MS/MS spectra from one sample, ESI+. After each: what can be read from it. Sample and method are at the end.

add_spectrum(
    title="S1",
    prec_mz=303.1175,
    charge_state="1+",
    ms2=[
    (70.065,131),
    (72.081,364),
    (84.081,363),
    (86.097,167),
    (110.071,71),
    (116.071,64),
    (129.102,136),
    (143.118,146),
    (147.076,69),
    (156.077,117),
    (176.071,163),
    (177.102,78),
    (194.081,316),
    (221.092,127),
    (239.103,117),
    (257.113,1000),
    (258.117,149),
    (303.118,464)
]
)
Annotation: C12H19N2O7+; most likely C12H18N2O7 as [M+H]+. No structure assigned. Retention time: 0.4 min.
Peaks:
  303.118 precursor
  257.113 C11H17N2O5+
  239.103 C11H15N2O4+
  221.092 C11H13N2O3+
  194.081 C10H12NO3+
  177.102 C10H13N2O+
  176.071 C10H10NO2+
  147.076 C5H11N2O3+
  143.118 C7H15N2O+
  116.071 C5H10NO2+
  86.097 C5H12N+
  84.081 C5H10N+
  72.081 C4H10N+
  70.065 C4H8N+

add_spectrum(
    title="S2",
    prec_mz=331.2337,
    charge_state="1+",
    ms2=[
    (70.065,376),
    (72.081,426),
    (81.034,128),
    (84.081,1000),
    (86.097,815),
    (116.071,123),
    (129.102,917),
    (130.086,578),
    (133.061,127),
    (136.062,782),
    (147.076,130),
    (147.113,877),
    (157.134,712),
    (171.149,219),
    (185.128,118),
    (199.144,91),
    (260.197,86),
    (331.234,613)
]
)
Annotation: [M+H]+ of C15H30N4O4; a weak lead is alanylisoleucyllysine, CCC(C)C(NC(=O)C(C)N)C(=O)NC(CCCCN)C(=O)O or something close to it. Likely class: Polypeptides. Retention time: 0.4 min.
Ranked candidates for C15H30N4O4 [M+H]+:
  alanylisoleucyllysine, CCC(C)C(NC(=O)C(C)N)C(=O)NC(CCCCN)C(=O)O: 0.08
  alanylleucyllysine, CC(C)CC(NC(=O)C(C)N)C(=O)NC(CCCCN)C(=O)O: 0.06
  something else: 0.86
Peaks:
  331.234 precursor
  260.197 C12H26N3O3+
  199.144 C10H19N2O2+
  185.128 C9H17N2O2+
  171.149 C9H19N2O+
  157.134 C8H17N2O+
  147.113 C6H15N2O2+
  147.076 C5H11N2O3+
  133.061 C4H9N2O3+
  130.086 C6H12NO2+
  116.071 C5H10NO2+
  86.097 C5H12N+
  84.081 C5H10N+
  81.034 C5H5O+
  72.081 C4H10N+
  70.065 C4H8N+

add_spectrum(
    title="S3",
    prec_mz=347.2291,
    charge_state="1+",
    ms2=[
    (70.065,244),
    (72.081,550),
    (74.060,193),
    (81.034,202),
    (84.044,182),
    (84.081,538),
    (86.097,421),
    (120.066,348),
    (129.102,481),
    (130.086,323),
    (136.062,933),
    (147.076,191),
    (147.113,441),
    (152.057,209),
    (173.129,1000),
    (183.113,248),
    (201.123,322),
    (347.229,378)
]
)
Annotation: [M+H]+ of C15H30N4O5; a weak lead is serylisoleucyllysine, CCC(C)C(NC(=O)C(N)CO)C(=O)NC(CCCCN)C(=O)O or something close to it. Retention time: 0.4 min.
Ranked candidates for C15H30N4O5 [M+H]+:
  isoleucylseryllysine, CCC(C)C(N)C(=O)NC(CO)C(=O)NC(CCCCN)C(=O)O: 0.13
  Leu-Ser-Lys, CC(C)CC(N)C(=O)NC(CO)C(=O)NC(CCCCN)C(=O)O: 0.09
  serylisoleucyllysine, CCC(C)C(NC(=O)C(N)CO)C(=O)NC(CCCCN)C(=O)O: 0.06
  serylleucyllysine, CC(C)CC(NC(=O)C(N)CO)C(=O)NC(CCCCN)C(=O)O: 0.05
  something else: 0.67
Peaks:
  347.229 precursor
  201.123 C9H17N2O3+
  183.113 C9H15N2O2+
  173.129 C8H17N2O2+
  147.113 C6H15N2O2+
  147.076 C5H11N2O3+
  130.086 C6H12NO2+
  86.097 C5H12N+
  84.081 C5H10N+
  84.044 C4H6NO+
  81.034 C5H5O+
  74.060 C3H8NO+
  72.081 C4H10N+
  70.065 C4H8N+

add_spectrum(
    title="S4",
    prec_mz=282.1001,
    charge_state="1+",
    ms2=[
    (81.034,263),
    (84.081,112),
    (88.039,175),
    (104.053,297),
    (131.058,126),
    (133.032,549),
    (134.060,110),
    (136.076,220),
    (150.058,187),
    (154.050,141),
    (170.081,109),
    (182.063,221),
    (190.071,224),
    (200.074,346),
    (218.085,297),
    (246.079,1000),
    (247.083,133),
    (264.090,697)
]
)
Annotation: C10H20NO6S+; most likely C10H19NO6S as [M+H]+. No structure assigned. Retention time: 0.4 min.
Ranked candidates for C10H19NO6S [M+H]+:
  CSCCC(NCC(=O)C(O)C(O)CO)C(=O)O: 0.12
  something else: 0.88
Peaks:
  264.090 C10H18NO5S+
  246.079 C10H16NO4S+
  218.085 C9H16NO3S+
  200.074 C9H14NO2S+
  190.071 C7H12NO5+
  182.063 C9H12NOS+
  170.081 C8H12NO3+
  154.050 C7H8NO3+
  150.058 C5H12NO2S+
  136.076 C8H10NO+
  134.060 C8H8NO+
  133.032 C5H9O2S+
  104.053 C4H10NS+
  88.039 C3H6NO2+
  84.081 C5H10N+
  81.034 C5H5O+

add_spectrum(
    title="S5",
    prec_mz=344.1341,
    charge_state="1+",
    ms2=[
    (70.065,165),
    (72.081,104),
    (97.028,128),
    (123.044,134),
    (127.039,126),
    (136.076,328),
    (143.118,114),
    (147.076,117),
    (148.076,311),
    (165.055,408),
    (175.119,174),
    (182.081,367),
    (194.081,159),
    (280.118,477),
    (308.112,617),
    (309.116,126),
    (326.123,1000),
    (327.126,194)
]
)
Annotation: Likely N-Fructosyl tyrosine, O=C(O)C(Cc1ccc(O)cc1)NCC1(O)OC(CO)C(O)C1O or a close isomer (C15H21NO8, [M+H]+). Likely class: Carboxylic acids and derivatives. Retention time: 0.4 min.
Ranked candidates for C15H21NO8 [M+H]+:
  N-(1-deoxy-fructopyranos-1-yl)-tyrosine betaine, O=C(O)C(Cc1ccc(O)cc1)NCC1(O)OCC(O)C(O)C1O: 0.18
  N-Fructosyl tyrosine, O=C(O)C(Cc1ccc(O)cc1)NCC1(O)OC(CO)C(O)C1O: 0.17
  O=C(O)C(Cc1ccc(O)cc1)NCC(=O)C(O)C(O)C(O)CO: 0.03
  something else: 0.62
Peaks:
  326.123 C15H20NO7+
  308.112 C15H18NO6+
  280.118 C14H18NO5+
  194.081 C10H12NO3+
  182.081 C9H12NO3+
  165.055 C9H9O3+
  148.076 C9H10NO+
  136.076 C8H10NO+
  127.039 C6H7O3+
  123.044 C7H7O2+
  97.028 C5H5O2+
  72.081 C4H10N+
  70.065 C4H8N+

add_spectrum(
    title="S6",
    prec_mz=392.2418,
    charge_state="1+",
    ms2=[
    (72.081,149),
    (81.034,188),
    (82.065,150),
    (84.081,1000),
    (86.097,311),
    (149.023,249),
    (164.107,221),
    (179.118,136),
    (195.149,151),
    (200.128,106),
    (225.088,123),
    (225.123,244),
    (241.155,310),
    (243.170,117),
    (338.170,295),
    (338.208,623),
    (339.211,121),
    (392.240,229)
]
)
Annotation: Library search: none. No confident formula. By mass alone: 86.097 C5H12N+, 84.081 C5H10N+, 82.065 C5H8N+, 81.034 C5H5O+, 72.081 C4H10N+. Possible markers: 86.097 (leucine or isoleucine immonium), 84.081 (lysine or pipecolate immonium). Retention time: 0.4 min.

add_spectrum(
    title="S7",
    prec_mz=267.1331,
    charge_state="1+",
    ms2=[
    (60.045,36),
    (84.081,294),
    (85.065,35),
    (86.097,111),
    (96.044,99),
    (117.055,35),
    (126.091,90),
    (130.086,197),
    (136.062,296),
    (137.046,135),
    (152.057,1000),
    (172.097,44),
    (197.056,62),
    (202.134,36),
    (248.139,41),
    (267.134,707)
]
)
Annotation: Best ion formula, uncertain: C13H19N2O4+. This scan alone may not settle the call. Retention time: 0.4 min.

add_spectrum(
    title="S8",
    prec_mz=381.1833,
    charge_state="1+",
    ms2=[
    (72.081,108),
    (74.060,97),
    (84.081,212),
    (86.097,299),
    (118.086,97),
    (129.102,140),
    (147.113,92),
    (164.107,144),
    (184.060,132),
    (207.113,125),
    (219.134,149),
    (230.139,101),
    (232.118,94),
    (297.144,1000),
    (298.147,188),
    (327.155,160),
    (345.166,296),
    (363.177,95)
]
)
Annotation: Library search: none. No confident formula. By mass alone: 147.113 C6H15N2O2+, 118.086 C5H12NO2+, 86.097 C5H12N+, 84.081 C5H10N+, 74.060 C3H8NO+, 72.081 C4H10N+. Possible markers: 86.097 (leucine or isoleucine immonium), 84.081 (lysine or pipecolate immonium). Retention time: 0.4 min.

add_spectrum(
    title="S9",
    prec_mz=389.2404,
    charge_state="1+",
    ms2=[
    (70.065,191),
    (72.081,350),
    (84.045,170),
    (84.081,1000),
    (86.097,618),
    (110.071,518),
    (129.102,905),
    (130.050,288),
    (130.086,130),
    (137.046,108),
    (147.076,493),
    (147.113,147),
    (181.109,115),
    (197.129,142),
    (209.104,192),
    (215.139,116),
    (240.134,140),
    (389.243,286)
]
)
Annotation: [M+H]+ of C17H32N4O6; a weak lead is glutamylleucyllysine, CC(C)CC(NC(=O)C(N)CCC(=O)O)C(=O)NC(CCCCN)C(=O)O or something close to it. Likely class: Polypeptides. Retention time: 0.4 min.
Ranked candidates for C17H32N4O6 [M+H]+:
  glutamylleucyllysine, CC(C)CC(NC(=O)C(N)CCC(=O)O)C(=O)NC(CCCCN)C(=O)O: 0.21
  leucylglutamyllysine, CC(C)CC(N)C(=O)NC(CCC(=O)O)C(=O)NC(CCCCN)C(=O)O: 0.09
  glutamylisoleucyllysine, CCC(C)C(NC(=O)C(N)CCC(=O)O)C(=O)NC(CCCCN)C(=O)O: 0.06
  IEK, CCC(C)C(N)C(=O)NC(CCC(=O)O)C(=O)NC(CCCCN)C(=O)O: 0.04
  something else: 0.60
Peaks:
  389.243 precursor
  240.134 C11H18N3O3+
  215.139 C10H19N2O3+
  209.104 C9H13N4O2+
  197.129 C10H17N2O2+
  181.109 C8H13N4O+
  147.113 C6H15N2O2+
  147.076 C5H11N2O3+
  137.046 C5H5N4O+
  130.086 C6H12NO2+
  130.050 C5H8NO3+
  110.071 C5H8N3+
  86.097 C5H12N+
  84.081 C5H10N+
  84.045 C4H6NO+
  72.081 C4H10N+
  70.065 C4H8N+

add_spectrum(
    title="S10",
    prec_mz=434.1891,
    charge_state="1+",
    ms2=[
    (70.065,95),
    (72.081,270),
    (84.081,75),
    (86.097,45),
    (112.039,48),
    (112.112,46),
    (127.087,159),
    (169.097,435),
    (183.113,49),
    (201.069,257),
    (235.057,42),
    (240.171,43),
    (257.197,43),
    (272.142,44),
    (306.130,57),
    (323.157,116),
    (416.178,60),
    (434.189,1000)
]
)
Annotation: C17H32N5O4S2+; most likely C17H31N5O4S2 as [M+H]+. No structure assigned. Likely class: Carboxylic acids and derivatives. Retention time: 0.4 min.
Peaks:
  434.189 precursor
  416.178 C17H30N5O3S2+
  323.157 C12H27N4O2S2+
  306.130 C12H24N3O2S2+
  272.142 C12H22N3O2S+
  257.197 C12H25N4O2+
  240.171 C12H22N3O2+
  183.113 C9H15N2O2+
  169.097 C8H13N2O2+
  127.087 C6H11N2O+
  112.112 C7H14N+
  112.039 C5H6NO2+
  86.097 C5H12N+
  84.081 C5H10N+
  72.081 C4H10N+
  70.065 C4H8N+

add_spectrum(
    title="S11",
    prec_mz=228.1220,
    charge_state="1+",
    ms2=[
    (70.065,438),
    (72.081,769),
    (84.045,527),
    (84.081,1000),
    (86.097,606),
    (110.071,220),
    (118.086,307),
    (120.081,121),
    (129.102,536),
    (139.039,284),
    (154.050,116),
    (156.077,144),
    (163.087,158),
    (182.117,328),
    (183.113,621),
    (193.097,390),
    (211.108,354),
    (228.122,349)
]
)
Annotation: Best ion formula, uncertain: C11H18NO4+. Retention time: 0.4 min.
Peaks:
  228.122 precursor
  182.117 C10H16NO2+
  154.050 C7H8NO3+
  139.039 C7H7O3+
  118.086 C5H12NO2+
  86.097 C5H12N+
  84.081 C5H10N+
  84.045 C4H6NO+
  72.081 C4H10N+
  70.065 C4H8N+

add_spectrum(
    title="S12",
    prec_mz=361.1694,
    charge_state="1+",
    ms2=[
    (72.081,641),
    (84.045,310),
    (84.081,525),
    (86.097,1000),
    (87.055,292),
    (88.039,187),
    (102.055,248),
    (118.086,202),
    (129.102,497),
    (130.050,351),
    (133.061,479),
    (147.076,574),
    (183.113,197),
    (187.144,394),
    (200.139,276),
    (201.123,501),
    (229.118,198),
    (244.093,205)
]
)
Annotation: C14H25N4O7+; most likely C14H24N4O7 as [M+H]+. No structure assigned. Retention time: 0.4 min.
Ranked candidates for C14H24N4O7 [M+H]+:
  Glu-Val-Asn, CC(C)C(NC(=O)C(N)CCC(=O)O)C(=O)NC(CC(N)=O)C(=O)O: 0.09
  Glu-Asn-Val, CC(C)C(NC(=O)C(CC(N)=O)NC(=O)C(N)CCC(=O)O)C(=O)O: 0.03
  something else: 0.88
Peaks:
  244.093 C9H14N3O5+
  229.118 C10H17N2O4+
  201.123 C9H17N2O3+
  200.139 C9H18N3O2+
  187.144 C9H19N2O2+
  183.113 C9H15N2O2+
  147.076 C5H11N2O3+
  133.061 C4H9N2O3+
  130.050 C5H8NO3+
  118.086 C5H12NO2+
  102.055 C4H8NO2+
  88.039 C3H6NO2+
  87.055 C3H7N2O+
  86.097 C5H12N+
  84.081 C5H10N+
  84.045 C4H6NO+
  72.081 C4H10N+

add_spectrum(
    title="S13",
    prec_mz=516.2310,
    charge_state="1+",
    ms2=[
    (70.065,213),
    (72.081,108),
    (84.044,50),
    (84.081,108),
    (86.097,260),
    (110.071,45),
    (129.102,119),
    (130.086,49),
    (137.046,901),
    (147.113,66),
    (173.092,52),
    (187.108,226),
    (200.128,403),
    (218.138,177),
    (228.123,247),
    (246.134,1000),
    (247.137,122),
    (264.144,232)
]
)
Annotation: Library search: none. No confident formula. By mass alone: 173.092 C7H13N2O3+, 147.113 C6H15N2O2+, 86.097 C5H12N+, 84.081 C5H10N+, 72.081 C4H10N+, 70.065 C4H8N+. Possible markers: 86.097 (leucine or isoleucine immonium), 70.065 (proline immonium). Retention time: 0.5 min.

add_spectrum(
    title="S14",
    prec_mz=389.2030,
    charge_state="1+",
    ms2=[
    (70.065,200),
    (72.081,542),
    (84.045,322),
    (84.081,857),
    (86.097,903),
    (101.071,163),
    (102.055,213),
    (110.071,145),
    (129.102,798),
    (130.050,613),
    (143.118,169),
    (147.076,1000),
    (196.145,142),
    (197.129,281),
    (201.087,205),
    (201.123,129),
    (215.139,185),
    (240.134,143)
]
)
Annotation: [M+H]+ of C16H28N4O7; a weak lead is Gln-Leu-Glu, CC(C)CC(NC(=O)C(N)CCC(N)=O)C(=O)NC(CCC(=O)O)C(=O)O or something close to it. This scan alone may not settle the call. Retention time: 0.5 min.
Ranked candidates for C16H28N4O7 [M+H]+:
  Gln-Leu-Glu, CC(C)CC(NC(=O)C(N)CCC(N)=O)C(=O)NC(CCC(=O)O)C(=O)O: 0.37
  Gln-Ile-Glu, CCC(C)C(NC(=O)C(N)CCC(N)=O)C(=O)NC(CCC(=O)O)C(=O)O: 0.04
  something else: 0.59
Peaks:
  240.134 C11H18N3O3+
  215.139 C10H19N2O3+
  201.123 C9H17N2O3+
  201.087 C8H13N2O4+
  197.129 C10H17N2O2+
  196.145 C10H18N3O+
  147.076 C5H11N2O3+
  143.118 C7H15N2O+
  130.050 C5H8NO3+
  110.071 C5H8N3+
  102.055 C4H8NO2+
  101.071 C4H9N2O+
  86.097 C5H12N+
  84.081 C5H10N+
  84.045 C4H6NO+
  72.081 C4H10N+
  70.065 C4H8N+

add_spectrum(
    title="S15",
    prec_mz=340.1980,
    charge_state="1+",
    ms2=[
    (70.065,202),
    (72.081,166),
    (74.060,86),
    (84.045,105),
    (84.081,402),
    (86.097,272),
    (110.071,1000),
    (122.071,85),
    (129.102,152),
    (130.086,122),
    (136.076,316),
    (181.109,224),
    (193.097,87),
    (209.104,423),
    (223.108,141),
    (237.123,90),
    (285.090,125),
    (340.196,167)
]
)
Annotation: C15H26N5O4+; most likely C15H25N5O4 as [M+H]+. No structure assigned. Retention time: 0.5 min.
Ranked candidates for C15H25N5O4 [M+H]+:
  CCC(C)C(NC(=O)C(Cc1cnc[nH]1)NC(=O)C(C)N)C(=O)O: 0.09
  CC(C)CC(NC(=O)C(Cc1cnc[nH]1)NC(=O)C(C)N)C(=O)O: 0.04
  something else: 0.87
Peaks:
  340.196 precursor
  237.123 C12H17N2O3+
  223.108 C11H15N2O3+
  209.104 C9H13N4O2+
  193.097 C10H13N2O2+
  181.109 C8H13N4O+
  136.076 C8H10NO+
  130.086 C6H12NO2+
  122.071 C6H8N3+
  110.071 C5H8N3+
  86.097 C5H12N+
  84.081 C5H10N+
  84.045 C4H6NO+
  74.060 C3H8NO+
  72.081 C4H10N+
  70.065 C4H8N+

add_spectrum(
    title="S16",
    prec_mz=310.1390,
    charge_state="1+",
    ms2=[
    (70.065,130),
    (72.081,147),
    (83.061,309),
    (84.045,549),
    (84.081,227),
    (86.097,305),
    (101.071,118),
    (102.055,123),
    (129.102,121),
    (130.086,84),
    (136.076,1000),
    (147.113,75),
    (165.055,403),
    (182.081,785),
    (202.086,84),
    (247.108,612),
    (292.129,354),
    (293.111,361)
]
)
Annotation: [M+H]+ of C14H19N3O5; a weak lead is Gln-Tyr, NC(=O)CCC(N)C(=O)NC(Cc1ccc(O)cc1)C(=O)O or something close to it. Retention time: 0.5 min.
Ranked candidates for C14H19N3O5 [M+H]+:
  Gln-Tyr, NC(=O)CCC(N)C(=O)NC(Cc1ccc(O)cc1)C(=O)O: 0.69
  something else: 0.31
Peaks:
  292.129 C14H18N3O4+
  247.108 C13H15N2O3+
  202.086 C12H12NO2+
  182.081 C9H12NO3+
  165.055 C9H9O3+
  147.113 C6H15N2O2+
  136.076 C8H10NO+
  130.086 C6H12NO2+
  102.055 C4H8NO2+
  101.071 C4H9N2O+
  86.097 C5H12N+
  84.081 C5H10N+
  84.045 C4H6NO+
  83.061 C4H7N2+
  72.081 C4H10N+
  70.065 C4H8N+

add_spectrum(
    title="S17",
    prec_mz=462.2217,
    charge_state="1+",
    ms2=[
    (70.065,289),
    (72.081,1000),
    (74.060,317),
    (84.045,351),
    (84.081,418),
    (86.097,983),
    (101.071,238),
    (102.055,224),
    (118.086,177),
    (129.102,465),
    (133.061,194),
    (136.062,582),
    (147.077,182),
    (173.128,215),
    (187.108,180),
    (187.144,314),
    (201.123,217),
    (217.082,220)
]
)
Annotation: C18H32N5O9+; most likely C18H31N5O9 as [M+H]+. No structure assigned. Retention time: 0.5 min.
Peaks:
  217.082 C8H13N2O5+
  201.123 C9H17N2O3+
  187.144 C9H19N2O2+
  187.108 C8H15N2O3+
  173.128 C8H17N2O2+
  147.077 C5H11N2O3+
  136.062 C5H6N5+
  133.061 C4H9N2O3+
  118.086 C5H12NO2+
  102.055 C4H8NO2+
  101.071 C4H9N2O+
  86.097 C5H12N+
  84.081 C5H10N+
  84.045 C4H6NO+
  74.060 C3H8NO+
  72.081 C4H10N+
  70.065 C4H8N+

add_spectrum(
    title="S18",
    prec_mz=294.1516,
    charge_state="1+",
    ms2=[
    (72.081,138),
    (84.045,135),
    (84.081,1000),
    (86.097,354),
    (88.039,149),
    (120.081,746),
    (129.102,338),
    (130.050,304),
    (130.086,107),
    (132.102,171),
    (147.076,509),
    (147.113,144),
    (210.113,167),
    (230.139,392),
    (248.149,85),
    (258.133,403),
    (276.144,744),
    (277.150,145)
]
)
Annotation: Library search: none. No confident formula. By mass alone: 88.039 C3H6NO2+, 86.097 C5H12N+, 84.081 C5H10N+, 84.045 C4H6NO+, 72.081 C4H10N+. Possible markers: 86.097 (leucine or isoleucine immonium), 84.081 (lysine or pipecolate immonium). Retention time: 0.5 min.

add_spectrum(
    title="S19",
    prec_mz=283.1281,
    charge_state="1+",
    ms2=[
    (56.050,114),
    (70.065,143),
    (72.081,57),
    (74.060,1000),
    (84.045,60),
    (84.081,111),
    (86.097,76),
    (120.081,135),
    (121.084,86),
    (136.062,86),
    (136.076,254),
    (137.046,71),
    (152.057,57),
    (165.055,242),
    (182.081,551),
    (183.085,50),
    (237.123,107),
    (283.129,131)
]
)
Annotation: Likely Thr-Tyr, CC(O)C(N)C(=O)NC(Cc1ccc(O)cc1)C(=O)O or a close isomer (C13H18N2O5, [M+H]+). Likely class: Carboxylic acids and derivatives. Retention time: 0.5 min.
Ranked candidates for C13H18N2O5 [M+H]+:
  Thr-Tyr, CC(O)C(N)C(=O)NC(Cc1ccc(O)cc1)C(=O)O: 0.75
  something else: 0.25
Peaks:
  283.129 precursor
  237.123 C12H17N2O3+
  182.081 C9H12NO3+
  165.055 C9H9O3+
  136.076 C8H10NO+
  86.097 C5H12N+
  84.081 C5H10N+
  84.045 C4H6NO+
  74.060 C3H8NO+
  72.081 C4H10N+
  70.065 C4H8N+
  56.050 C3H6N+

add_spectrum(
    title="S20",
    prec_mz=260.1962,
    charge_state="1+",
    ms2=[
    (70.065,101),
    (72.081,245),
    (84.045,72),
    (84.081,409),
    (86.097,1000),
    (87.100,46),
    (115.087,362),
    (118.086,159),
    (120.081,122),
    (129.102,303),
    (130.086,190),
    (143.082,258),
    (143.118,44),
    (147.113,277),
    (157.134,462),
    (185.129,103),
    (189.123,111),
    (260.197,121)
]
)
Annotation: [M+H]+ of C12H25N3O3; a weak lead is Lysyl-Isoleucine, CCC(C)C(NC(=O)C(N)CCCCN)C(=O)O or something close to it. Likely class: Carboxylic acids and derivatives. Retention time: 0.5 min.
Peaks:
  260.197 precursor
  189.123 C8H17N2O3+
  185.129 C9H17N2O2+
  157.134 C8H17N2O+
  147.113 C6H15N2O2+
  143.118 C7H15N2O+
  143.082 C6H11N2O2+
  130.086 C6H12NO2+
  118.086 C5H12NO2+
  115.087 C5H11N2O+
  86.097 C5H12N+
  84.081 C5H10N+
  84.045 C4H6NO+
  72.081 C4H10N+
  70.065 C4H8N+

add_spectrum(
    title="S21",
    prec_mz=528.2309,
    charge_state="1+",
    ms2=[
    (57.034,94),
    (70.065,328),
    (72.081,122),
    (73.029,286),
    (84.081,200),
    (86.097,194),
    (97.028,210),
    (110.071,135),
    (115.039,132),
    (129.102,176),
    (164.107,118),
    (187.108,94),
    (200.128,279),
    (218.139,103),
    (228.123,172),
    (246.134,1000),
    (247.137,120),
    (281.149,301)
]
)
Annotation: Best ion formula, uncertain: C21H38NO14+. Retention time: 0.5 min.
Peaks:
  246.134 C11H20NO5+
  228.123 C11H18NO4+
  218.139 C10H20NO4+
  200.128 C10H18NO3+
  164.107 C10H14NO+
  115.039 C5H7O3+
  97.028 C5H5O2+
  86.097 C5H12N+
  84.081 C5H10N+
  73.029 C3H5O2+
  72.081 C4H10N+
  70.065 C4H8N+
  57.034 C3H5O+

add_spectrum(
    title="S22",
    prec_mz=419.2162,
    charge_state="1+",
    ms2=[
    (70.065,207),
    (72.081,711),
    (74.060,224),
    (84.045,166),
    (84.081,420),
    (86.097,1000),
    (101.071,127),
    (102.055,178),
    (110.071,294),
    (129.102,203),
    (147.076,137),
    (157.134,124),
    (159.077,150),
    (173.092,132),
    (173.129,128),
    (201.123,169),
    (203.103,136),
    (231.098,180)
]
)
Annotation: C17H31N4O8+; most likely C17H30N4O8 as [M+H]+. No structure assigned. This scan alone may not settle the call. Retention time: 0.5 min.
Peaks:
  231.098 C9H15N2O5+
  203.103 C8H15N2O4+
  201.123 C9H17N2O3+
  173.129 C8H17N2O2+
  173.092 C7H13N2O3+
  159.077 C6H11N2O3+
  157.134 C8H17N2O+
  147.076 C5H11N2O3+
  110.071 C5H8N3+
  102.055 C4H8NO2+
  101.071 C4H9N2O+
  86.097 C5H12N+
  84.081 C5H10N+
  84.045 C4H6NO+
  74.060 C3H8NO+
  72.081 C4H10N+
  70.065 C4H8N+

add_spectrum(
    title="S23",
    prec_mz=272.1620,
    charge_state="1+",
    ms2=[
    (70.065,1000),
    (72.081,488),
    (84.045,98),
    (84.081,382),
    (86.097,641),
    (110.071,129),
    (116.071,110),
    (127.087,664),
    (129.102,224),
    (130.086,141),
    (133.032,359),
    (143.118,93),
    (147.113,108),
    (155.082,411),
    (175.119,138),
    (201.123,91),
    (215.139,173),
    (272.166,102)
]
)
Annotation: C12H22N3O4+; most likely C12H21N3O4 as [M+H]+. No structure assigned. This scan alone may not settle the call. Retention time: 0.5 min.
Peaks:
  215.139 C10H19N2O3+
  201.123 C9H17N2O3+
  155.082 C7H11N2O2+
  147.113 C6H15N2O2+
  143.118 C7H15N2O+
  130.086 C6H12NO2+
  127.087 C6H11N2O+
  116.071 C5H10NO2+
  110.071 C5H8N3+
  86.097 C5H12N+
  84.081 C5H10N+
  84.045 C4H6NO+
  72.081 C4H10N+
  70.065 C4H8N+

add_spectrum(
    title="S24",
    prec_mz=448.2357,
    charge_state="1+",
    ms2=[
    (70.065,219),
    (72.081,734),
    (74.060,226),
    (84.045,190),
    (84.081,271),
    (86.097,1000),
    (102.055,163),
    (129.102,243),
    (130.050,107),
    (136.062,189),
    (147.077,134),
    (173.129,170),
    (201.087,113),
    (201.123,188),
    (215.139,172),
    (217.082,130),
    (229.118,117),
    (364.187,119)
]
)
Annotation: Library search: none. No confident formula. By mass alone: 147.077 C5H11N2O3+, 130.050 C5H8NO3+, 102.055 C4H8NO2+, 86.097 C5H12N+, 84.081 C5H10N+, 84.045 C4H6NO+, 74.060 C3H8NO+, 72.081 C4H10N+, 70.065 C4H8N+. Possible markers: 86.097 (leucine or isoleucine immonium), 84.081 (lysine or pipecolate immonium), 84.045 (glutamate or glutamine fragment). Retention time: 0.5 min.

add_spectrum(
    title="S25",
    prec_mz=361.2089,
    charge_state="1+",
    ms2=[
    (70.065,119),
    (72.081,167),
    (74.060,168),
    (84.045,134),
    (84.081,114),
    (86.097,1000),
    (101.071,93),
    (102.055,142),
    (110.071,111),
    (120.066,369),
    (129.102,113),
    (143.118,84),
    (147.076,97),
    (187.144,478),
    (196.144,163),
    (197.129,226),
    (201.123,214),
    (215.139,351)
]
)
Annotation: [M+H]+ of C15H28N4O6; a weak lead is Leu-Gln-Thr, CC(C)CC(N)C(=O)NC(CCC(N)=O)C(=O)NC(C(=O)O)C(C)O or something close to it. Retention time: 0.5 min.
Ranked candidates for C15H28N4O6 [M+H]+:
  Leu-Gln-Thr, CC(C)CC(N)C(=O)NC(CCC(N)=O)C(=O)NC(C(=O)O)C(C)O: 0.33
  Leu-Thr-Gln, CC(C)CC(N)C(=O)NC(C(=O)NC(CCC(N)=O)C(=O)O)C(C)O: 0.05
  Ile-Gln-Thr, CCC(C)C(N)C(=O)NC(CCC(N)=O)C(=O)NC(C(=O)O)C(C)O: 0.05
  something else: 0.57
Peaks:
  215.139 C10H19N2O3+
  201.123 C9H17N2O3+
  197.129 C10H17N2O2+
  196.144 C10H18N3O+
  187.144 C9H19N2O2+
  147.076 C5H11N2O3+
  143.118 C7H15N2O+
  110.071 C5H8N3+
  102.055 C4H8NO2+
  101.071 C4H9N2O+
  86.097 C5H12N+
  84.081 C5H10N+
  84.045 C4H6NO+
  74.060 C3H8NO+
  72.081 C4H10N+
  70.065 C4H8N+

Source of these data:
Species: Mus musculus
MS platform: Q Exactive
Study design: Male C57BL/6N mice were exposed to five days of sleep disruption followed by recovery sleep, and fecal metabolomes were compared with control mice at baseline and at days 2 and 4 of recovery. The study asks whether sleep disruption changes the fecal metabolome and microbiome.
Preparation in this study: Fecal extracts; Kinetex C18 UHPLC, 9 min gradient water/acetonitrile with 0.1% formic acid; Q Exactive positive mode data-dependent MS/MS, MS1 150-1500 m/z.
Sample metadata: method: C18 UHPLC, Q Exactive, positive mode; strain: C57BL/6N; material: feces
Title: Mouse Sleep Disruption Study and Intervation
Keywords: Sleep Disruption
